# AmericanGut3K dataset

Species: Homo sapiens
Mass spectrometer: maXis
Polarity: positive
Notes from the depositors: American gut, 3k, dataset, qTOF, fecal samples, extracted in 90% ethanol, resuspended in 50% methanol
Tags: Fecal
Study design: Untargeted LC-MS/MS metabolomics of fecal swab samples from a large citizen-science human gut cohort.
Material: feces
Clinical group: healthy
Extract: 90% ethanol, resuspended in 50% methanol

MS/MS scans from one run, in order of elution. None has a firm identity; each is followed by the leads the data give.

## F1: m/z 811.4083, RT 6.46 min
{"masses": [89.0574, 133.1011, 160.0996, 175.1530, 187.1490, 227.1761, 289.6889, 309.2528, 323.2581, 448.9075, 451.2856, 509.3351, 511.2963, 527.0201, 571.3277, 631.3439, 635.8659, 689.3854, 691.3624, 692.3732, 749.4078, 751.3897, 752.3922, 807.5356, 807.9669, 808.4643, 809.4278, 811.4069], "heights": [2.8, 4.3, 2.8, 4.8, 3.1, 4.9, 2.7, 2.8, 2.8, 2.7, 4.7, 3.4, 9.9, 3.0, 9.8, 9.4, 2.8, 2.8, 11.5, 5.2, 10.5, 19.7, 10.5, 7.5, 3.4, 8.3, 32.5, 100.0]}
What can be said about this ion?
Losses from the precursor: C6H12O6 to 631.3439. Ion formula probably C39H64NaO16+. This scan alone may not settle the call. Estimated probability 0.81.

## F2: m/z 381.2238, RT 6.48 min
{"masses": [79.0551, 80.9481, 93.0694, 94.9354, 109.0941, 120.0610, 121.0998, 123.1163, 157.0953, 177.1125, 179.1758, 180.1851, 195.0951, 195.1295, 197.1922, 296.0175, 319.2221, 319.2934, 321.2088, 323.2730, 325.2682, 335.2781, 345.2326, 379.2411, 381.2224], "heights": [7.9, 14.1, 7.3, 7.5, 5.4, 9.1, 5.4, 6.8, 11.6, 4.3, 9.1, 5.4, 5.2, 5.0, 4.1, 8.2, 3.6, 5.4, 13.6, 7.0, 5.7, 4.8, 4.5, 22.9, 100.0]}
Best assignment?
Ion formula C19H34NaO6+; adduct and structure open. This scan alone may not settle the call.

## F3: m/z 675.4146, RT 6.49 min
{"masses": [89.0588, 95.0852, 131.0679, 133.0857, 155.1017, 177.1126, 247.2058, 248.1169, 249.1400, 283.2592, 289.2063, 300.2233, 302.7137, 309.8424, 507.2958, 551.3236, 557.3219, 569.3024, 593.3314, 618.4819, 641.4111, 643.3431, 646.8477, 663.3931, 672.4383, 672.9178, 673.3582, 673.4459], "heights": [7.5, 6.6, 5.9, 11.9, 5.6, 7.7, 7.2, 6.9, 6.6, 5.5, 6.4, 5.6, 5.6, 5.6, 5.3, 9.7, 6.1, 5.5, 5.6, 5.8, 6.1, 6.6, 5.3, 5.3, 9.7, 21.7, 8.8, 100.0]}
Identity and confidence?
Fragments with one fitting formula: 95.0852 C7H11+, 89.0588 C4H9O2+. No confident formula. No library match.

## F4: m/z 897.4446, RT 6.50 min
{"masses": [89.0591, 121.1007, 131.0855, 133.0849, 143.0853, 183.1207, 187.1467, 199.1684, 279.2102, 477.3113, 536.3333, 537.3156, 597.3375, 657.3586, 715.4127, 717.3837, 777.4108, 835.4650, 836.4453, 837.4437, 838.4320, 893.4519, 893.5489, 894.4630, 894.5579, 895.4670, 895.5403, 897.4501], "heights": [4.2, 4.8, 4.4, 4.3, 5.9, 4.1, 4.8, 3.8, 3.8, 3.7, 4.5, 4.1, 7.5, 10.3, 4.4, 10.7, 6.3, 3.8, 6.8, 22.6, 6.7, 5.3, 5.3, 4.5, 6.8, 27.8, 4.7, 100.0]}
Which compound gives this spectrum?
Losses from the precursor: C6H12O6 to 717.3837. Ion formula probably C43H70NaO18+. This scan alone may not settle the call.

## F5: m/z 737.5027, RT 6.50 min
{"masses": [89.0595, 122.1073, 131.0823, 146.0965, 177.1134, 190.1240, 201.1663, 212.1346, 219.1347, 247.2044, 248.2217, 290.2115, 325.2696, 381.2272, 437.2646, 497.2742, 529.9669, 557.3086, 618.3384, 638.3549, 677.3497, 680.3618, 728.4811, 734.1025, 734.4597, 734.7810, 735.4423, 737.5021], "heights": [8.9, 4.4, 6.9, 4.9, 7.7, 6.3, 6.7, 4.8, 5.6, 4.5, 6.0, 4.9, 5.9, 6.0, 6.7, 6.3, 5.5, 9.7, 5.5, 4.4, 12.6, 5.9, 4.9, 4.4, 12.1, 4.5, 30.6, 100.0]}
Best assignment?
Ion formula probably C36H74NaO13+. Another ion of the same compound would help confirm this.

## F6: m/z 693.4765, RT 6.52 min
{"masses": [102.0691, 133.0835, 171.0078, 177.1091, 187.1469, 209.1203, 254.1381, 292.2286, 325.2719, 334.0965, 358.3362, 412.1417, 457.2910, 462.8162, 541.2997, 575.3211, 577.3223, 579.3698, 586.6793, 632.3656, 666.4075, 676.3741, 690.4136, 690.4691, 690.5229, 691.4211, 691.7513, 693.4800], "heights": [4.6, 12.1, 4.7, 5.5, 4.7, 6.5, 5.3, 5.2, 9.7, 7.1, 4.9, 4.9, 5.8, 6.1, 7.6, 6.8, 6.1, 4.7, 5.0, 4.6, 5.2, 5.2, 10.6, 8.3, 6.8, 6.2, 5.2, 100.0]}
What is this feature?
Ion formula probably C36H69O12+. This scan alone may not settle the call.

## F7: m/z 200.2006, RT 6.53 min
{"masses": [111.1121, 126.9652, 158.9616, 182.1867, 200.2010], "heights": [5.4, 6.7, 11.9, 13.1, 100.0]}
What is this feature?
Ion formula probably C12H26NO+.

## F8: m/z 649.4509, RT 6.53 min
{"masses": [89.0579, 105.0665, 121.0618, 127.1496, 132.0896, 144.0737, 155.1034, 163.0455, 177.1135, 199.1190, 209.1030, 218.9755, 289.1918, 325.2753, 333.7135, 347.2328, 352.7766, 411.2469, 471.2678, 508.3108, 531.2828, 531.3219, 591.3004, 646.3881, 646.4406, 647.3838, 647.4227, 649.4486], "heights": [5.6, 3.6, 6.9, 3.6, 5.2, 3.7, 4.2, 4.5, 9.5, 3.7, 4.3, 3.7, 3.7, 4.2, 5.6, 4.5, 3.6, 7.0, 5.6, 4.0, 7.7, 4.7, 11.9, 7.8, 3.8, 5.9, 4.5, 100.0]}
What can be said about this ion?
Ion formula probably C32H66NaO11+. This scan alone may not settle the call.
